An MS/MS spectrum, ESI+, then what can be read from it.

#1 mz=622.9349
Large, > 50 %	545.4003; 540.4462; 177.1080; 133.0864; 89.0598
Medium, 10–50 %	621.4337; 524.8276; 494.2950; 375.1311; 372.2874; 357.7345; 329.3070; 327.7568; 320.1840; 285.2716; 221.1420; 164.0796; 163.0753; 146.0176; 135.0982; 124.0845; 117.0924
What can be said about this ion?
By mass alone: 89.0598 C4H9O2+. Often a marker: 89.0598 (polyethylene glycol unit); isomers are possible. No formula scored well. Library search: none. It comes off at 7.3 min.

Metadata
Species: Homo sapiens
Mass spectrometer: maXis
Run details: clinical group: healthy; material: skin swab, Armpit; method: C18 positive ESI, maXis Q-TOF; time: week 8; treatment: personal products resumed
Project: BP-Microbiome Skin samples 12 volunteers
